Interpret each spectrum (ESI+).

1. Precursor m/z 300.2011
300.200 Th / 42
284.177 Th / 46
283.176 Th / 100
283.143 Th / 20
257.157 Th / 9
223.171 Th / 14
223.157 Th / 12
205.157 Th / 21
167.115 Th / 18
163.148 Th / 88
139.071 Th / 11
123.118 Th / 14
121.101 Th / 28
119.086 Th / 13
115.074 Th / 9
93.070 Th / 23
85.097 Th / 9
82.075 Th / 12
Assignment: Best ion formula, uncertain: C16H30NO2S+. A better scan would help confirm this. It comes off at 310 s.

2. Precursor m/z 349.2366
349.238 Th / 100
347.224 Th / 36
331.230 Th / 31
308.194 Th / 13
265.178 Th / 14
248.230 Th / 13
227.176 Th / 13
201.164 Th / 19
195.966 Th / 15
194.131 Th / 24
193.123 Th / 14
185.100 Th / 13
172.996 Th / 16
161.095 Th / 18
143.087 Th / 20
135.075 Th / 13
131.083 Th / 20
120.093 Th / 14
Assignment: Best ion formula, uncertain: C19H34NaO4+. This ion alone may not settle the call. It comes off at 393 s.

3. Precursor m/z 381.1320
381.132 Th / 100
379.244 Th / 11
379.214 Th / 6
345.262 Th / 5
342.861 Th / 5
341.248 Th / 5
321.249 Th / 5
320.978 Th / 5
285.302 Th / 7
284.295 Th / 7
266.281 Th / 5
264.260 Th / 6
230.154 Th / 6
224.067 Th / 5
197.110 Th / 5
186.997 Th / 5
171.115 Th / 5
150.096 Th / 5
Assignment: Best ion formula, uncertain: C20H22NaO6+. It comes off at 395 s.

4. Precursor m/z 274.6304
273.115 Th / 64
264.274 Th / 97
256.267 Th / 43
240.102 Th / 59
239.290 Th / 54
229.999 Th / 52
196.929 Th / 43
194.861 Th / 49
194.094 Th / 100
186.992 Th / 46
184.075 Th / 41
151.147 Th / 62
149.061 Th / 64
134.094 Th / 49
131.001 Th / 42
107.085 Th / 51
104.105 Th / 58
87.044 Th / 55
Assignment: Not annotated. It comes off at 400 s.

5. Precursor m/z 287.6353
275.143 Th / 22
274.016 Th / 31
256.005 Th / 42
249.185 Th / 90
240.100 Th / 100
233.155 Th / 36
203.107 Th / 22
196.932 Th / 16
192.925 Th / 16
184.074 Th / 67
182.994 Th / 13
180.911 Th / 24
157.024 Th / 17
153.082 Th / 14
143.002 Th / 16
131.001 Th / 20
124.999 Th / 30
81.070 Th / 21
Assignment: Low-mass fragments fit 81.070 C6H9+. It comes off at 412 s.

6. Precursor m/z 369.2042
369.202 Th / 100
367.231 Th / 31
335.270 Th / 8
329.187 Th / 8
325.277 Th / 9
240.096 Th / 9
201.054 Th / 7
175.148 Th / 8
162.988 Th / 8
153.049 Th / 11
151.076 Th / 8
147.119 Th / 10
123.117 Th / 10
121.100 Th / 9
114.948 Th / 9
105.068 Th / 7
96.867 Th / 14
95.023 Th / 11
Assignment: Low-mass fragments fit 123.117 C9H15+. It comes off at 465 s.

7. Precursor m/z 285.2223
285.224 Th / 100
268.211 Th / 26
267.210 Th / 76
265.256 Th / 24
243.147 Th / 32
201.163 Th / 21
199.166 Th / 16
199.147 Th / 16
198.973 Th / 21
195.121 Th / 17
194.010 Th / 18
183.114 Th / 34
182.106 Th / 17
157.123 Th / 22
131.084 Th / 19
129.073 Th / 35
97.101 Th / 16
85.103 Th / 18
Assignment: Best ion formula, uncertain: C20H29O+. A better scan would help confirm this. Much of the strong signal is not assigned to this ion. It comes off at 469 s.

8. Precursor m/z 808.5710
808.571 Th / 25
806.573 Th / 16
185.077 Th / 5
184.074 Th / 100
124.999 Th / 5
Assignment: [M+H]+ of C42H82NO11P; a weak lead is CCCCCCCCCCCCCCCC(=O)OCC(COP(=O)([O-])OCC[N+](C)(C)C)OC(=O)CCCCCCCC1OOC(CCCCCCCC)O1 or something close to it. It comes off at 531 s.
Peak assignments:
- 808.571 = C42H83NO11P+ (precursor)
- 184.074 = C5H15NO4P+
- 124.999 = C2H6O4P+

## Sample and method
Organism or sample type: Homo sapiens
MS platform: maXis 4G
Preparation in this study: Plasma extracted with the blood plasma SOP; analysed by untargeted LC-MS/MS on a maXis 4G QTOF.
Clinical group: healthy
Material: blood plasma
Study: Nobel twin study blood plasma
